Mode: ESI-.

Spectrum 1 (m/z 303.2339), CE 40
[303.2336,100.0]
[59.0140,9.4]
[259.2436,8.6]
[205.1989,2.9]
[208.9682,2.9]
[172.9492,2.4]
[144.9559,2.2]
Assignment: Ion C20H31O2-, likely [M-H]- of C20H32O2; structure open. A better scan would help confirm this. Estimated probability 0.86. RT = 15.1 min.
Annotated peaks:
303.2336 precursor
259.2436 C19H31- loss of CO2
59.0140 C2H3O2-

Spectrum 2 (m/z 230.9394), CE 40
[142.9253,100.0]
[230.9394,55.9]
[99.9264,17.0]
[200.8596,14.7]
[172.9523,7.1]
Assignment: Likely inorganic or metal-containing ion. Estimated probability 0.80. The spectrum may be mixed. RT = 15.1 min

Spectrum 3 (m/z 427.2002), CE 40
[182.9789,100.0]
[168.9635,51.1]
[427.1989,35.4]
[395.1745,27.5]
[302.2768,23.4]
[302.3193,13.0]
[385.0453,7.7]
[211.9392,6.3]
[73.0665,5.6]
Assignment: Mass differences fit CH4O to 395.1745. No confident formula. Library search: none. RT = 15.3 min

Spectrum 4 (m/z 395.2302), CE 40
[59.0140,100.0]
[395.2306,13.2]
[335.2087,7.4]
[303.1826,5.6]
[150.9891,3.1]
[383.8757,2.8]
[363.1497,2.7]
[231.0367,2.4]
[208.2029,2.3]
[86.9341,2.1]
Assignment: Ranked ion formulas (unconfirmed): C18H35O9- 0.88. If C18H35O9-: assigned ions: 335.2087 C16H31O7-, 303.1826 C15H27O6-, 59.0140 C2H3O2-. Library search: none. RT = 15.1 min

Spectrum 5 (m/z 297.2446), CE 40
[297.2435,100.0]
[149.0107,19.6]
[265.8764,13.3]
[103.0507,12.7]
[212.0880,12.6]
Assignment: The ion is C18H33O3-. RT = 15.1 min

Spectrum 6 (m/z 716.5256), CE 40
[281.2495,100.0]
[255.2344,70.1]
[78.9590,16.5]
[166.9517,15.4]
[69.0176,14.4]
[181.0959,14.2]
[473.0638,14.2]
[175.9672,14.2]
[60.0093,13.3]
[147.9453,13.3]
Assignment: Likely the lipid PE 34:1 (C39H76NO8P, [M-H]-). Estimated probability 0.80. RT = 15.3 min.
Annotated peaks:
281.2495 C18H33O2-
255.2344 C16H31O2-
78.9590 O3P-
60.0093 CH2NO2-

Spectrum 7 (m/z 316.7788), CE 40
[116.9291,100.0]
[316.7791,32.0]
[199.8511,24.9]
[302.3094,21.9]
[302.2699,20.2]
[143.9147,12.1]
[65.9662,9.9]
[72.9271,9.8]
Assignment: Likely inorganic or metal-containing ion. Estimated probability 0.80. RT = 15.3 min

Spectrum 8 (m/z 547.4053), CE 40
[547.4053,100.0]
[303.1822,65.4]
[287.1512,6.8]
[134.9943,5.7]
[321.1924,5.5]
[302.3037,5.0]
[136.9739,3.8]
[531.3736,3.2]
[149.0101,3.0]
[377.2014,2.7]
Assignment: Ranked ion formulas (unconfirmed): C30H59O6S- 0.50. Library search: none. RT = 15.3 min

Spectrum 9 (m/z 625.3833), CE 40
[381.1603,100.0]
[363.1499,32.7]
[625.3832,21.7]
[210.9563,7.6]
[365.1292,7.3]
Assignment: Ranked ion formulas (unconfirmed): C31H61O8S2- 0.85. The first would be C31H62O8S2 as [M-H]-. If C31H61O8S2-: main product ions: 381.1603 C16H29O8S-, 365.1292 C15H25O8S-, 363.1499 C16H27O7S-, 210.9563 C4H3O8S-. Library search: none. RT = 15.3 min

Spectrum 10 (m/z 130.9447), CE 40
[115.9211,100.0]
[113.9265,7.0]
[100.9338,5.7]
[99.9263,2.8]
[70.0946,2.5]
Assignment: Likely inorganic or metal-containing ion. Estimated probability 0.80. RT = 15.2 min

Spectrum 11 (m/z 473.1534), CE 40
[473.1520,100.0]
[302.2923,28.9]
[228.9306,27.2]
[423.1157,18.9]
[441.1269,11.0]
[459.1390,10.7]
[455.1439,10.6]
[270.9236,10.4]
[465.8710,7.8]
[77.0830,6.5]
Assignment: Mass differences fit H2O to 455.1439, CH4O to 441.1269. No confident formula. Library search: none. RT = 15.2 min

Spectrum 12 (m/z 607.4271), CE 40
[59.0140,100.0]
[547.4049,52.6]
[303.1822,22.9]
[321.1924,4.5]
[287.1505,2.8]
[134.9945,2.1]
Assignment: Mass differences fit C2H4O2 to 547.4049. Ranked ion formulas (unconfirmed): C32H63O8S- 0.14. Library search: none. RT = 15.2 min

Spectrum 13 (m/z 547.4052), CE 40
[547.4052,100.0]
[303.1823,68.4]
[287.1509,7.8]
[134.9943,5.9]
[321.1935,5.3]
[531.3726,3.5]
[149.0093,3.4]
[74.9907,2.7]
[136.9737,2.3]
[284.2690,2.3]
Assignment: Ranked ion formulas (unconfirmed): C30H59O6S- 0.91. The first would be C30H60O6S as [M-H]-. If C30H59O6S-: assigned ions: 531.3726 C29H55O6S-, 303.1823 C15H27O6-, 287.1509 C14H23O6-, 149.0093 C4H5O6-, 134.9943 C3H3O6-. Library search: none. RT = 15.2 min

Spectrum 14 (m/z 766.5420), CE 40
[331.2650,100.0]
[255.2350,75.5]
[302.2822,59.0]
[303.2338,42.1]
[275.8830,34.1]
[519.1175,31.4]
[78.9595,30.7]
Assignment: Ion C43H77NO8P-, likely [M-H]- of C43H78NO8P; structure open. RT = 15.2 min

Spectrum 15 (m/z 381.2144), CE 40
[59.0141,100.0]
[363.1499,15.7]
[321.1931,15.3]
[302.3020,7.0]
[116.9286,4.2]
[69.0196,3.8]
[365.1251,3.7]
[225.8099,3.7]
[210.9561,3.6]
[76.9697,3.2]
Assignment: Best ion formula, uncertain: C17H33O9-. A better scan would help confirm this. Estimated probability 0.76. RT = 15.2 min.
Annotated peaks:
321.1931 C15H29O7- loss of C2H4O2
59.0141 C2H3O2-

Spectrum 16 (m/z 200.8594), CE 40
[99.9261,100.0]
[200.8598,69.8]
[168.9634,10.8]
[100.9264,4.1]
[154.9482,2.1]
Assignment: Likely inorganic or metal-containing ion. Estimated probability 0.80. RT = 15.3 min

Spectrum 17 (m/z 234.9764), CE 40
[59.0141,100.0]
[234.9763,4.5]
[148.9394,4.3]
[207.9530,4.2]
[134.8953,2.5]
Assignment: Ranked ion formulas (unconfirmed): C6H4ClN2O6- 0.11. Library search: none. RT = 15.3 min

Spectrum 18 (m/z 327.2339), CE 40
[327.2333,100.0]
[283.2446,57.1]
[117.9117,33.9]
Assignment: A weak lead: FA 22:6, C22H32O2, [M-H]-. A better scan would help confirm this. Estimated probability 0.66. RT = 15.2 min.
Annotated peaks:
327.2333 precursor
283.2446 C21H31- loss of CO2

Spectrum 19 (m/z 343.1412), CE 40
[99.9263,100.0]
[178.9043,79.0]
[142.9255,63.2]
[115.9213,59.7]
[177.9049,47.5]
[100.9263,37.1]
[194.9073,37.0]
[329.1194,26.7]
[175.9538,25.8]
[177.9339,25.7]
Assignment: Likely metal adduct ion. A better scan would help confirm this. Estimated probability 0.75. RT = 15.2 min

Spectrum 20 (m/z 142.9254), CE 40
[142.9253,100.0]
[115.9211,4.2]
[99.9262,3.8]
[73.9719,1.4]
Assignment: Best ion formula, uncertain: C3BrN2-. A better scan would help confirm this. RT = 15.1 min

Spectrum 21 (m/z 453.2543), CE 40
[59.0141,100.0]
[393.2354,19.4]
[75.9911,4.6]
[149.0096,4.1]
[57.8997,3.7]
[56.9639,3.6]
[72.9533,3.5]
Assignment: Ranked ion formulas (unconfirmed): C21H43O6P2- 0.16. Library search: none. RT = 15.3 min

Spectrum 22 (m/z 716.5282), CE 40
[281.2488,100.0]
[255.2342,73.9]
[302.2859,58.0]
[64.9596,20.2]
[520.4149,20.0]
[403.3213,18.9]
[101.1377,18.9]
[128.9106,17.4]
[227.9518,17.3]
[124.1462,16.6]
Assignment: Likely the lipid PE 34:1 (C39H76NO8P, [M-H]-). A better scan would help confirm this. Estimated probability 0.74. RT = 15.3 min.
Annotated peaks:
520.4149 C28H59NO5P- loss of C11H16O3
302.2859 C21H36N-
281.2488 C18H33O2-
255.2342 C16H31O2-

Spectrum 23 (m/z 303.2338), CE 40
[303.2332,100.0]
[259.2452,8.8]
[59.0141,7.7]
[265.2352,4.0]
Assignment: Ion C20H31O2-, likely [M-H]- of C20H32O2; structure open. RT = 15.3 min

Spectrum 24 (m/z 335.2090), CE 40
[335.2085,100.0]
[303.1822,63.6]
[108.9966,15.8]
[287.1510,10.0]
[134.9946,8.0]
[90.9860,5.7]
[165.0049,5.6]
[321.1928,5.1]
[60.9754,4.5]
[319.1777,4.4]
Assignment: Best ion formula, uncertain: C16H31O7-. This ion alone may not settle the call. Estimated probability 0.68. RT = 15.1 min.
Annotated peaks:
335.2085 precursor
321.1928 C15H29O7- loss of CH2
319.1777 C15H27O7- loss of CH4
303.1822 C15H27O6- loss of CH4O
287.1510 C14H23O6- loss of C2H8O
165.0049 C4H5O7- loss of C12H26
134.9946 C3H3O6-

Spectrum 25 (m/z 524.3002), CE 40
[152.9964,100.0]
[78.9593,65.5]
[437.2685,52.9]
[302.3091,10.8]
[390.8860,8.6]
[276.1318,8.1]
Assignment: Likely the lipid LPS 18:0 (C24H48NO9P, [M-H]-). Estimated probability 0.85. RT = 15.2 min.
Annotated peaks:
437.2685 C21H42O7P- loss of C3H5NO2
152.9964 C3H6O5P-
78.9593 O3P-

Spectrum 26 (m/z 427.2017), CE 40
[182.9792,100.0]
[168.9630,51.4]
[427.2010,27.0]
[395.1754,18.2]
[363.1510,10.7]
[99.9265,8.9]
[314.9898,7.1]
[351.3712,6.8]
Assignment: Mass differences fit CH4O to 395.1754. Ranked ion formulas (unconfirmed): C18H35O9S- 0.15. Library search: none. RT = 15.3 min

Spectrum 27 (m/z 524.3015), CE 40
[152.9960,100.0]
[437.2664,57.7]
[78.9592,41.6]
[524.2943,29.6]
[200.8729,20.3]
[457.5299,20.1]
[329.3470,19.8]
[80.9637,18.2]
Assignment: Likely the lipid LPS 18:0 (C24H48NO9P, [M-H]-). Estimated probability 0.83. RT = 15.3 min.
Annotated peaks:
152.9960 C3H6O5P-
78.9592 O3P-

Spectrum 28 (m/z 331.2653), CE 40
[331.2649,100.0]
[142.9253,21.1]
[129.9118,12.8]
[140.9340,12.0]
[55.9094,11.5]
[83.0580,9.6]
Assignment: Best ion formula, uncertain: C22H35O2-. RT = 15.1 min

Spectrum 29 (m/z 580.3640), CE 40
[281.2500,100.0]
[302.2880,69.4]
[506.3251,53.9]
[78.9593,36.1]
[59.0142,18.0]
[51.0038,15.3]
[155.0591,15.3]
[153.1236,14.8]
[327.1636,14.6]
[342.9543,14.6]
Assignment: A weak lead: LPC 18:1, C26H52NO7P, [M+CH3COO]-. RT = 15.1 min

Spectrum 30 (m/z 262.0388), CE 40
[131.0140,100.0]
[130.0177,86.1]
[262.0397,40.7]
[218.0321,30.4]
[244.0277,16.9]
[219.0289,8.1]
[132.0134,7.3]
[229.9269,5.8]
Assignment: Likely metal adduct ion. Estimated probability 0.60. RT = 15.1 min

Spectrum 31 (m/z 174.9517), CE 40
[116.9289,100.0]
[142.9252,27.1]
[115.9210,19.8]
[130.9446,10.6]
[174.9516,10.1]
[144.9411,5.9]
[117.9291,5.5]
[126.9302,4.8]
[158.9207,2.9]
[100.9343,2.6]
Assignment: Likely inorganic or metal-containing ion. Estimated probability 0.80. RT = 15.2 min

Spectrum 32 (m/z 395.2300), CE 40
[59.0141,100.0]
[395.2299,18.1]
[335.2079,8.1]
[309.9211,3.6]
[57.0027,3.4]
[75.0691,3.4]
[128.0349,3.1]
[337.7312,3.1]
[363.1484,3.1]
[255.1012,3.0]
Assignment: Best ion formula, uncertain: C18H35O9-. This ion alone may not settle the call. Estimated probability 0.73. RT = 15.3 min.
Annotated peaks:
395.2299 precursor
335.2079 C16H31O7- loss of C2H4O2
59.0141 C2H3O2-

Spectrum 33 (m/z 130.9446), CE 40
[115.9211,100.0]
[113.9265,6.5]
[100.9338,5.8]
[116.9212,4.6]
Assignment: Likely inorganic or metal-containing ion. Estimated probability 0.80. RT = 15.3 min

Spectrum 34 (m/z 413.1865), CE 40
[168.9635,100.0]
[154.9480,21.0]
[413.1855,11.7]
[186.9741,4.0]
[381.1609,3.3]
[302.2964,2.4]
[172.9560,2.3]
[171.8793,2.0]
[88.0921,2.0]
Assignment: Ranked ion formulas (unconfirmed): C17H33O9S- 0.11. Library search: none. RT = 15.2 min

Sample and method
Organism or sample type: Mus musculus
Instrument: Thermo Q Exactive HF hybrid Orbitrap
Preparation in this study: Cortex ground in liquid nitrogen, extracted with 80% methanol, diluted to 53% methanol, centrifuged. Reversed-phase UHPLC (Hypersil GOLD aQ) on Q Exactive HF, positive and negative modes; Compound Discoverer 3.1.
Genotype: Shank3b knockout
Material: anterior cingulate cortex
This injection: treatment: KO; chromatography: Reversed phase; Thermo Hypersil GOLD aQ (100 x 2.1mm,1.9um); sample source: Anterior Cingulate Cortex
Study: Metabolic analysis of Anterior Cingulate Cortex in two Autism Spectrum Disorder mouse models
